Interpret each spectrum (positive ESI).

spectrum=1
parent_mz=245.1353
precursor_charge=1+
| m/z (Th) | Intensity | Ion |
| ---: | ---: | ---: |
| 151.072 | 27 |  |
| 165.088 | 100 | C6H9N6+ |
| 166.091 | 3 |  |
| 183.099 | 4 |  |
| 195.099 | 57 | C7H11N6O+ |
| 196.102 | 2 |  |
| 203.067 | 10 |  |
| 204.071 | 3 |  |
| 213.109 | 2 |  |
| 227.125 | 20 | C8H15N6O2+ |
Result: Tentative composition C8H17N6O3+. Confidence 0.70. Observed at 1.2 min.
Structure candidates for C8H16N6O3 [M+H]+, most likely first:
COCNc1nc(NCO)nc(NCOC)n1 (30%)
COCN(COC)c1nc(N)nc(NCO)n1 (18%)
something else (52%)

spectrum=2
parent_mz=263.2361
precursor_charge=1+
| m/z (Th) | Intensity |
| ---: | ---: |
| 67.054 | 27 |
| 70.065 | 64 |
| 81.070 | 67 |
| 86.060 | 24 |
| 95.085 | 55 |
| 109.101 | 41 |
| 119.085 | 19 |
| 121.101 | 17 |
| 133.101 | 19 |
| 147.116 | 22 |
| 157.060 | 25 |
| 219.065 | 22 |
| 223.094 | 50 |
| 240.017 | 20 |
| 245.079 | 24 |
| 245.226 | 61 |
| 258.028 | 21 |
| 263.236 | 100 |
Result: Losses from the precursor: H2O to 245.226. Small ions: 147.116 C11H15+, 133.101 C10H13+, 119.085 C9H11+, 109.101 C8H13+, 95.085 C7H11+, 81.070 C6H9+, 67.054 C5H7+. No confident formula. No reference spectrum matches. Observed at 1.2 min.

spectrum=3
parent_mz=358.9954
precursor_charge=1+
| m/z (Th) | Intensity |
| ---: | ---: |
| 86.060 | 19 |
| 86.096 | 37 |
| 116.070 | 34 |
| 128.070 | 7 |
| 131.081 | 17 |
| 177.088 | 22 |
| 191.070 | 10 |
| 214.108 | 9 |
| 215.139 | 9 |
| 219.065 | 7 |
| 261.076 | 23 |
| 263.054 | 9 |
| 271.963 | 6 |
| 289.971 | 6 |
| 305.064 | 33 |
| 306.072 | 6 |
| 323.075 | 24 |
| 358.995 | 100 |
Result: Tentative composition C12H14Cl2KN2O4+. This ion alone may not settle the call. Observed at 1.2 min.

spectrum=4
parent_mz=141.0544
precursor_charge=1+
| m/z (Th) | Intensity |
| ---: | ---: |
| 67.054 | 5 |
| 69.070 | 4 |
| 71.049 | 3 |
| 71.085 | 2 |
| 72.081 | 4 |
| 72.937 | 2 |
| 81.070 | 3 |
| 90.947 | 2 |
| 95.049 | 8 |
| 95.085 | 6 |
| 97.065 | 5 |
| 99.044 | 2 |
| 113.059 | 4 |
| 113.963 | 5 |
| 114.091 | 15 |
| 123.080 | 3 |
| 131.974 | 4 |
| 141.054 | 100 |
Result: Tentative composition C7H9O3+. Observed at 1.2 min.

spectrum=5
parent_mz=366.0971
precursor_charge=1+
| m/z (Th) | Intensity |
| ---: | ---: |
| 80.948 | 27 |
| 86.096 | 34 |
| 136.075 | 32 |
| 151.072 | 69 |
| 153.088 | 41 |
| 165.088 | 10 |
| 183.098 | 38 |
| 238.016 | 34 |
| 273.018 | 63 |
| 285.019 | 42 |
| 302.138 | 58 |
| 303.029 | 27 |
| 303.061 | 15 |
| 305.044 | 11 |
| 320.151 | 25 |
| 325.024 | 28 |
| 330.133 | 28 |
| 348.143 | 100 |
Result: Small ions: 136.075 C8H10NO+, 86.096 C5H12N+. No confident formula. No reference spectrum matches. Observed at 1.2 min.

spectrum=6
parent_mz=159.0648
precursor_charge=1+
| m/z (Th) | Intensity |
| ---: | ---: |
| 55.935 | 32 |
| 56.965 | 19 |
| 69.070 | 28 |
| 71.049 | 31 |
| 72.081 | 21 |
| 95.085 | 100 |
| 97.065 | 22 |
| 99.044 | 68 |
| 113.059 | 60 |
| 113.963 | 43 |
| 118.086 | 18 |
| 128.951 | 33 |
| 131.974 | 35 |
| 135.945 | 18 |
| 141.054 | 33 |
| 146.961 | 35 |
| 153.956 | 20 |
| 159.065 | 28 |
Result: C7H11O4+; most likely C7H10O4 as [M+H]+. No structure assigned. Observed at 1.2 min.

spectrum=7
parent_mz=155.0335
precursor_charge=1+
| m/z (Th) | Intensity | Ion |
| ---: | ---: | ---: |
| 53.039 | 7 | C4H5+ |
| 67.054 | 10 | C5H7+ |
| 72.937 | 13 |  |
| 81.033 | 43 | C5H5O+ |
| 81.070 | 6 |  |
| 90.947 | 7 |  |
| 109.028 | 100 | C6H5O2+ |
| 109.065 | 6 |  |
| 109.101 | 6 |  |
| 113.963 | 34 |  |
| 127.039 | 22 | C6H7O3+ |
| 127.075 | 6 |  |
| 131.974 | 23 |  |
| 136.039 | 49 |  |
| 137.023 | 31 | C7H5O3+ |
| 137.042 | 8 |  |
| 137.059 | 7 |  |
| 155.034 | 13 | precursor |
Result: C7H7O4+; most likely C7H6O4 as [M+H]+. No structure assigned. Confidence 0.86. Observed at 1.2 min.

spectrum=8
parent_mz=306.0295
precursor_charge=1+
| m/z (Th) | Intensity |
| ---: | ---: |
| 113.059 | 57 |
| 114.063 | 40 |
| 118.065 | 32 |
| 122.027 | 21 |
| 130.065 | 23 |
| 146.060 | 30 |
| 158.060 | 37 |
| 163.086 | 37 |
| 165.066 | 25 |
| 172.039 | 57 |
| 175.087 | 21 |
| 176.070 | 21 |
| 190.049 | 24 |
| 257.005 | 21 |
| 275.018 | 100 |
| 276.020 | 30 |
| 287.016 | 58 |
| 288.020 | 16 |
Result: Small ions: 118.065 C8H8N+, 113.059 C6H9O2+. No confident formula. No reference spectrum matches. Observed at 1.3 min.

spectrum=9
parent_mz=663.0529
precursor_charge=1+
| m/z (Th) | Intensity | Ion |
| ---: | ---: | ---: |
| 57.059 | 2 |  |
| 57.070 | 2 |  |
| 136.925 | 3 |  |
| 343.021 | 100 |  |
| 344.022 | 4 |  |
| 383.140 | 15 | C18H25Cl2N4O+ |
| 426.272 | 3 |  |
| 439.201 | 16 |  |
| 495.263 | 25 |  |
| 607.388 | 3 |  |
Result: Tentative composition C24H28Cl4N4NaO8+. This ion alone may not settle the call. Confidence 0.70. Observed at 1.2 min.

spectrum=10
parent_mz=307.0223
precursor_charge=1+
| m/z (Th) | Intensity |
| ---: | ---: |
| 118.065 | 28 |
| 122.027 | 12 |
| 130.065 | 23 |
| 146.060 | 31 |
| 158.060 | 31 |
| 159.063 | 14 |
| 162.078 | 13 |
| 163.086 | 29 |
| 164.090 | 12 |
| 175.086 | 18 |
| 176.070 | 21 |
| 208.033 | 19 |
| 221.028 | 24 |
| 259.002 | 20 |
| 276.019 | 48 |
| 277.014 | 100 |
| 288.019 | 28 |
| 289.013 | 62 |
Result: Likely metal adduct ion. Confidence 0.56. Observed at 1.2 min.

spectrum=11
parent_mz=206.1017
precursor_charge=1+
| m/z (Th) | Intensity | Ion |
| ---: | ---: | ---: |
| 81.070 | 6 | C6H9+ |
| 86.096 | 8 | C5H12N+ |
| 97.065 | 10 | C6H9O+ |
| 114.091 | 4 |  |
| 133.065 | 12 |  |
| 135.044 | 37 | C8H7O2+ |
| 142.086 | 4 | C7H12NO2+ |
| 145.064 | 8 |  |
| 147.080 | 8 |  |
| 161.096 | 12 |  |
| 170.081 | 100 | C8H12NO3+ |
| 171.083 | 8 |  |
| 187.075 | 5 |  |
| 188.034 | 14 |  |
| 188.071 | 4 |  |
| 188.091 | 18 | C8H14NO4+ |
| 189.018 | 9 |  |
| 189.091 | 6 |  |
Result: C8H16NO5+; most likely C8H15NO5 as [M+H]+. No structure assigned. Confidence 0.84. Observed at 1.3 min.

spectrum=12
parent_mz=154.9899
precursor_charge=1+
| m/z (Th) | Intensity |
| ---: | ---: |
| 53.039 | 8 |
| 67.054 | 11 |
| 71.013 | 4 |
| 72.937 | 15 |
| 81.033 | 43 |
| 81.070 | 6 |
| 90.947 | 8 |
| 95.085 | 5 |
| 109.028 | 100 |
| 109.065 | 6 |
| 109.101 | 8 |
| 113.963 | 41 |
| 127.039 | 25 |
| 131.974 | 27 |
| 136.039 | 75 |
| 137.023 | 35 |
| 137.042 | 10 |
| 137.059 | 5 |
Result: Reads as iron adduct ion (FeC4H7N2O+). Confidence 0.94. Observed at 1.2 min.

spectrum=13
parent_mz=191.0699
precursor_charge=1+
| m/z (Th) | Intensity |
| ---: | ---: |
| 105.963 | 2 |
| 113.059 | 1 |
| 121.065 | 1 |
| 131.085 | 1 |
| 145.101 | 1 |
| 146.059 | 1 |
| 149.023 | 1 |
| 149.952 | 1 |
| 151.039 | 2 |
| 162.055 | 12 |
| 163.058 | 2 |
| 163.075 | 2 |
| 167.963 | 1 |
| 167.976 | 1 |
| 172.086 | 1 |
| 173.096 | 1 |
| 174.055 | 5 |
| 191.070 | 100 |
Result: The ion is C11H11O3+. This scan alone may not settle the call. Observed at 1.3 min.

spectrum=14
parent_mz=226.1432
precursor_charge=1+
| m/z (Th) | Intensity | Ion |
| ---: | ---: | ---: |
| 55.054 | 4 |  |
| 83.049 | 3 |  |
| 101.060 | 8 | C5H9O2+ |
| 126.055 | 17 | C6H8NO2+ |
| 135.044 | 3 |  |
| 151.072 | 3 |  |
| 163.075 | 8 | C10H11O2+ |
| 165.088 | 17 |  |
| 166.061 | 5 |  |
| 180.065 | 7 |  |
| 180.100 | 3 |  |
| 181.085 | 100 | C10H13O3+ |
| 182.089 | 6 |  |
| 195.099 | 4 |  |
Result: Tentative composition C12H20NO3+. Confidence 0.81. Observed at 1.2 min.

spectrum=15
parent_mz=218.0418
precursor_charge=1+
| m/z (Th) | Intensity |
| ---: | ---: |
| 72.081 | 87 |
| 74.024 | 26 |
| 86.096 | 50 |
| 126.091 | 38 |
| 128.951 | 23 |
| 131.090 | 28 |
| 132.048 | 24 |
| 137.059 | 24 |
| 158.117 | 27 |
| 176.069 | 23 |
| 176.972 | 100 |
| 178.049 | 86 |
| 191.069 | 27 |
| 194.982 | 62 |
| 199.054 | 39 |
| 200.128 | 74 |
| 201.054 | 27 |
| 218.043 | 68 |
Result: C9H9NNaO4+; most likely C9H9NO4 as [M+Na]+. No structure assigned. Much of the strong signal is not assigned to this ion. Observed at 1.2 min.

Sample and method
Source: Alternaria
Instrument: Q Exactive
Study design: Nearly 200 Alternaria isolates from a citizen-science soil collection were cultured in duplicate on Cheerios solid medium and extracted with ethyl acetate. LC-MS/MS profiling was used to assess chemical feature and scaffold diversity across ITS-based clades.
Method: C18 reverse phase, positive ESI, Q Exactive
Material: fungal culture extract
Extract: ethyl acetate
Time: 3 weeks
Data set: Chemical and Genetic Fungal Diversity
Repository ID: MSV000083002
